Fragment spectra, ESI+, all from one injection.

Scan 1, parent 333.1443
120.048 3
160.081 3
187.086 3
197.073 3
199.028 3
210.093 8 C14H12NO+
212.095 7
213.070 3
214.114 2
226.073 4
227.086 14
227.118 23 C14H15N2O+
228.090 5
228.111 5
228.125 6
237.104 2
238.087 9 C15H12NO2+
240.089 17
241.098 9 C14H13N2O2+
242.104 4
255.113 100 C15H15N2O2+
256.118 16
257.115 5
266.079 5 C16H12NO3+
268.080 6
273.117 5
283.103 9
301.118 8 C16H17N2O4+
C17H21N2O5+; most likely C17H20N2O5 as [M+H]+. No structure assigned. (p = 0.87). Observed at 3.6 min.

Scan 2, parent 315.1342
162.055 10 C9H8NO2+
170.079 7
210.092 19 C14H12NO+
212.097 13
214.087 6 C13H12NO2+
227.075 7
227.113 20
228.067 8 C13H10NO3+
228.110 15
229.109 8
229.136 10
240.088 17
241.088 12
242.066 6
242.096 7
255.112 100 C15H15N2O2+
256.095 67 C15H14NO3+
257.051 6
257.077 5
257.127 13 C15H17N2O2+
268.076 8
271.143 10 C16H19N2O2+
271.169 6
283.108 13 C16H15N2O3+
284.095 7
285.113 8
289.164 7
315.130 20 C17H19N2O4+ precursor
C17H19N2O4+; most likely C17H18N2O4 as [M+H]+. No structure assigned. (p = 0.80). Observed at 3.9 min.
Structure candidates for C17H18N2O4 [M+H]+, most likely first: DMCM, CCc1c(C(=O)OC)ncc2[nH]c3cc(OC)c(OC)cc3c12 (0.11) | not listed (0.89)

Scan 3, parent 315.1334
152.074 4
172.076 5 C11H10NO+
182.085 4
185.113 4
186.094 6
199.090 6
199.124 15 C13H15N2+
200.111 5
210.093 5
211.089 6
212.092 12 C10H14NO4+
213.104 5 C13H13N2O+
225.066 4 C13H9N2O2+
225.100 6
226.109 7 C11H16NO4+
227.118 100 C14H15N2O+
228.119 24
240.086 5
241.134 5 C15H17N2O+
242.107 3
251.122 3
254.106 6
255.114 51 C15H15N2O2+
256.115 8
259.138 6
269.124 17
270.117 7
287.132 9
C17H19N2O4+; most likely C17H18N2O4 as [M+H]+. No structure assigned. (p = 0.89). Observed at 3.9 min.

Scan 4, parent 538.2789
142.940 11 C2NaO4S+
148.006 100 C4H6NO3S+
149.011 6
150.007 7
208.063 5 C7H14NO4S+
242.138 5 C12H20NO4+
336.247 5
337.246 9
359.231 11
377.239 8
393.223 5
410.271 13
411.255 7
413.260 5
482.233 7
484.235 32
485.225 5
485.259 8 C25H41O7S+
500.247 12
502.264 14
503.213 6
518.259 7
519.232 5
520.267 5 C26H43NNaO6S+
535.245 6
535.294 21
536.234 6
536.288 19
C26H45NNaO7S+; most likely C26H45NO7S as [M+Na]+. No structure assigned. Class: Steroids and steroid derivatives. (p = 0.96). Observed at 4.0 min.
Structure candidates for C26H45NO7S [M+Na]+, most likely first: taurohyocholic acid, CC(CCC(=O)NCCS(=O)(=O)O)C1CCC2C3C(O)C(O)C4CC(O)CCC4(C)C3CCC12C (0.10) | CC(CCC(=O)NCCS(=O)(=O)O)C1CCC2C3(O)CCC4CC(O)CCC4(C)C3CC(O)C12C (0.04) | not listed (0.86)

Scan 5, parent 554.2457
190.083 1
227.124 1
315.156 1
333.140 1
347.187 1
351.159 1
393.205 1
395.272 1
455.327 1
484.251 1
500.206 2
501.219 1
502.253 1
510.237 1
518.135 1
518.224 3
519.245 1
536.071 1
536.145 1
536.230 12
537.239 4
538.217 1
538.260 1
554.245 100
Best ion formula, uncertain: C29H36N3O8+. This scan alone may not settle the call. Observed at 4.3 min.

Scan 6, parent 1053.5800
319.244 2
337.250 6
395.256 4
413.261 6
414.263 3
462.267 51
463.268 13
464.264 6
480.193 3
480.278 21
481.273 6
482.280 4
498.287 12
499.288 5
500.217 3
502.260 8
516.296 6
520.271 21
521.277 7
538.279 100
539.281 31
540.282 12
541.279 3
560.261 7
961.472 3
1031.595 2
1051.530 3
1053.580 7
The ion is C52H90N2NaO14S2+. Some main peaks are unassigned, so the spectrum may be mixed. Observed at 4.3 min.

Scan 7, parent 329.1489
134.064 4
166.090 5
184.101 7
199.090 14
199.125 17
200.126 3
210.092 37 C14H12NO+
211.087 8 C13H11N2O+
212.093 20 C10H14NO4+
213.105 15
214.110 4
224.105 9 C15H14NO+
225.106 7
226.108 9 C11H16NO4+
227.119 100 C14H15N2O+
228.116 14
240.090 9
241.131 5
252.106 7
253.097 4
254.104 4
255.112 44 C15H15N2O2+
256.117 11
269.123 12
270.136 4
286.136 9
287.131 4
301.154 6 C17H21N2O3+
C18H21N2O4+; most likely C18H20N2O4 as [M+H]+. No structure assigned. (p = 0.86). Observed at 4.3 min.
Structure candidates for C18H20N2O4 [M+H]+, most likely first: C=CC1=C(C)C(=O)NC1=Cc1[nH]c(C=O)c(CCC(=O)OC)c1C (0.16) | C=CC1=C(C)C(=Cc2[nH]c(C=O)c(CCC(=O)OC)c2C)NC1=O (0.08) | CCC1=C2CCc3c([nH]c(C=O)c3CCC(=O)OC)C=C2NC1=O (0.05) | not listed (0.71)

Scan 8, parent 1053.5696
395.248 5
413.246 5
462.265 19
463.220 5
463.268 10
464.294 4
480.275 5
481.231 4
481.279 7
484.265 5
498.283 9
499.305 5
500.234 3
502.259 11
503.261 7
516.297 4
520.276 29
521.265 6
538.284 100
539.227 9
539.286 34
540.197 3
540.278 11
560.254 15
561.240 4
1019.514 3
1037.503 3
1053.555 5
The ion is C52H90N2NaO14S2+. Some main peaks are unassigned, so the spectrum may be mixed. Observed at 4.4 min.

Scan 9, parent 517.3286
126.025 38
148.006 10 C4H6NO3S+
149.134 14
159.120 11 C9H19S+
161.132 14 C12H17+
175.150 12 C10H23S+
177.130 12 C9H21OS+
199.149 15
201.165 34 C15H21+
208.066 37
209.135 10 C13H21S+
213.166 13 C13H25S+
215.179 29 C16H23+
227.148 20 C13H23OS+
227.182 12 C14H27S+
229.159 11 C16H21O+
243.177 11 C14H27OS+
319.239 16
321.251 12 C19H33N2O2+
337.250 29
339.265 26
340.271 13
462.265 30
463.269 17
464.283 100 C26H42NO4S+
465.289 27
502.228 47
503.231 14
Tentatively Taurochenodeoxycholic acid, CC(CCC(=O)NCCS(=O)(=O)O)C1CCC2C3C(O)CC4CC(O)CCC4(C)C3CCC12C or a related isomer (C26H45NO6S, [M+NH4]+). This scan alone may not settle the call. (p = 0.53). Observed at 4.7 min.

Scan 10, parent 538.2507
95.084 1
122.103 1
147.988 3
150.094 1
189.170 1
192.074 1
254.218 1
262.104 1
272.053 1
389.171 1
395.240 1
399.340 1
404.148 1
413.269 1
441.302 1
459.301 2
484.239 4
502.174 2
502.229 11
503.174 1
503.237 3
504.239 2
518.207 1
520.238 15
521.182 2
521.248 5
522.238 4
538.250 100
Losses from the precursor: H2O to 520.238, 2 H2O to 502.229. No formula scored well. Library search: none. Observed at 4.7 min.

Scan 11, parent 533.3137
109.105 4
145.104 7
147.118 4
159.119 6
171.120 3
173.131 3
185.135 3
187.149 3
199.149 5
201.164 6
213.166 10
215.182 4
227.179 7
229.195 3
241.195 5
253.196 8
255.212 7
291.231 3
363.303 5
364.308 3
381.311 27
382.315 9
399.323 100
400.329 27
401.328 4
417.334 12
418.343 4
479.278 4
The ion is C27H49O8S+. Some main peaks are unassigned, so the spectrum may be mixed. Observed at 4.8 min.

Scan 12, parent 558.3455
126.026 27
145.105 30 C8H17S+
147.120 11 C8H19S+
157.102 10 C12H13+
159.120 20 C9H19S+
161.136 15 C9H21S+
171.117 10 C13H15+
173.133 17 C13H17+
187.150 14
199.152 13 C12H23S+
213.165 30 C16H21+
215.180 9 C16H23+
227.180 31 C17H23+
241.196 17 C18H25+
242.202 10
250.115 25
253.194 19 C19H25+
255.212 17
351.301 12 C26H39+
361.289 10
379.299 61 C27H39O+
380.303 24
457.327 21 C29H45O4+
458.335 16
475.327 15
504.314 100 C29H46NO4S+
505.315 39 C26H49O7S+
506.313 10 C25H48NO7S+
Tentatively CC(CCCC(C)C1CCC2C3C(O)CC4CC(O)CCC4(C)C3CC(O)C12C)C(=O)NCCS(=O)(=O)O or a related isomer (C29H51NO7S, [M+H]+). Class: Steroids and steroid derivatives. (p = 0.51). Observed at 5.0 min.
Structure candidates for C29H51NO7S [M+H]+, most likely first: CC(CCCC(C)C1CCC2C3C(O)CC4CC(O)CCC4(C)C3CC(O)C12C)C(=O)NCCS(=O)(=O)O (0.40) | CC(CCCC(C)C1CCC2C3C(O)CC4CC(O)CC(O)C4(C)C3CCC12C)C(=O)NCCS(=O)(=O)O (0.06) | not listed (0.54)

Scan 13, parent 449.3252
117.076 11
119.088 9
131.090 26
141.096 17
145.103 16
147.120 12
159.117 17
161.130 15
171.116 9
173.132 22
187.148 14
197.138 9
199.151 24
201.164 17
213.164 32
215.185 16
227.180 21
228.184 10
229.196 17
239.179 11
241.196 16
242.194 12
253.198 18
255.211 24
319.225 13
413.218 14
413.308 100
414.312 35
The ion is C27H45O5+. Observed at 5.0 min.

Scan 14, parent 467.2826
105.071 12
107.089 13
109.103 10
133.104 12 C7H17S+
135.120 8
145.104 20 C8H17S+
147.120 13 C8H19S+
149.137 10
159.119 18 C9H19S+
173.134 14 C13H17+
187.149 11 C14H19+
199.147 16 C15H19+
201.164 8 C15H21+
213.165 20
215.181 14 C13H27S+
227.174 16
241.200 14 C15H29S+
243.208 10 C18H27+
253.194 24 C19H25+
254.192 8
255.212 23
267.209 8 C20H27+
281.230 16 C18H33S+
282.230 9
351.303 100
352.309 24
369.310 14
449.259 8
C26H43O5S+; most likely C26H46O7S as [M+H-2H2O]+. No structure assigned. (p = 0.81). Observed at 5.1 min.

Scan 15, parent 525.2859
115.058 4 C6H11S+
121.102 7 C9H13+
126.024 5
145.105 7 C8H17S+
148.004 17
149.013 5
173.087 4
184.078 9
185.084 5
215.180 5
229.080 4
277.088 5
361.262 5
397.245 9
397.274 7
413.285 5
413.316 4
427.246 17
427.319 100 C26H44NaO3+
428.322 24
429.302 6
445.328 26 C26H46NaO4+
446.274 6
446.321 12
486.269 17
487.274 9 C25H43O7S+
488.261 8
504.283 6
C26H46NaO7S+; most likely C26H46O7S as [M+Na]+. No structure assigned. Class: Steroids and steroid derivatives. This scan alone may not settle the call. (p = 0.90). Observed at 5.1 min.

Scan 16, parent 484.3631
109.101 8 C8H13+
113.097 7 C7H13O+
119.084 6 C9H11+
123.124 6
126.022 5
135.112 10
145.104 11
147.120 11
159.116 11 C12H15+
161.138 10
171.115 9
185.138 11
199.155 12
201.160 12
213.156 10
227.179 11 C17H23+
231.175 7 C16H23O+
253.188 12
255.212 9 C19H27+
265.177 8 C16H25O3+
303.188 6
305.216 6
367.302 13 C26H39O+
368.305 9
413.234 7
413.305 100 C27H41O3+
414.304 31
431.310 7
Tentatively CC(CCCC(CO)C(=O)O)C1CCC2C3C(O)CC4CC(O)CCC4(C)C3CC(O)C12C or a related isomer (C27H46O6, [M+NH4]+). Class: Steroids and steroid derivatives. (p = 0.56). Observed at 5.2 min.
Structure candidates for C27H46O6 [M+NH4]+, most likely first: CC(CCC(O)C(C)C(=O)O)C1CCC2C3C(O)CC4CC(O)CCC4(C)C3CC(O)C12C (0.11) | CC(CCCC(CO)C(=O)O)C1CCC2C3C(O)CC4CC(O)CCC4(C)C3CC(O)C12C (0.10) | CC(CCC(O)C(C)C1CCC2C3C(O)CC4CC(O)CCC4(C)C3CC(O)C12C)C(=O)O (0.04) | CC(CC(O)CC(C)C1CCC2C3C(O)CC4CC(O)CCC4(C)C3CC(O)C12C)C(=O)O (0.04) | CCC1C(O)C2C(CC(O)C3(C)C(C(C)CC(CO)C(=O)O)CCC23)C2(C)CCC(O)CC12 (0.04) | not listed (0.67)

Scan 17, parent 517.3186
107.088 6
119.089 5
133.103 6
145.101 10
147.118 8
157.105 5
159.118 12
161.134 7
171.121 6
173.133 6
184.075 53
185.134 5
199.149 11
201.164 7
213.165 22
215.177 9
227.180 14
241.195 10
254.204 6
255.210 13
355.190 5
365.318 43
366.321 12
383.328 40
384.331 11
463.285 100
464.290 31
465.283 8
Losses from the precursor: 3 H2O to 463.285. Fragments with one fitting formula: 159.118 C12H15+, 145.101 C11H13+. No formula scored well. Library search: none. Observed at 5.4 min.

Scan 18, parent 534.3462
119.089 10 C6H15S+
145.105 10 C8H17S+
147.116 13 C11H15+
159.115 11 C12H15+
161.133 10 C12H17+
187.149 8 C14H19+
213.166 16 C13H25S+
215.183 10 C13H27S+
227.182 12 C14H27S+
241.193 11 C18H25+
255.207 16
257.221 8
271.242 7 C20H31+
281.229 8 C18H33S+
365.321 59 C24H45S+
366.323 20
383.271 10
383.330 100
384.330 33
401.339 33
402.339 10
439.311 17
459.339 13
463.215 8
463.285 81 C27H43O4S+
464.291 34
465.296 8
481.292 12
Best ion formula, uncertain: C27H52NO7S+. (p = 0.69). Observed at 5.4 min.

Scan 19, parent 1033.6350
104.110 8
184.078 21
258.113 11
365.325 12 C24H45S+
383.328 66 C27H43O+
384.298 11
384.335 12
401.344 20
402.350 18
441.336 9
462.271 22
463.181 9
463.283 69
464.273 17
465.292 17
480.272 12
481.300 100
482.239 18
482.299 38
483.314 8
498.291 13
500.318 8
515.344 8
516.317 12
517.300 10
518.243 9
518.326 84
519.317 19
Best ion formula, uncertain: C54H97O14S2+. This scan alone may not settle the call. (p = 0.81). Observed at 5.5 min.

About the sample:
Source given for the study: animalia
Mass spectrometer: maXis
Preparation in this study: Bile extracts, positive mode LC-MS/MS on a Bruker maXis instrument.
Material: bile
Method: positive mode LC-MS/MS, maXis
Data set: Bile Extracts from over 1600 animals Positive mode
Tags: Bile Acids, Animals, Bile Salts
MassIVE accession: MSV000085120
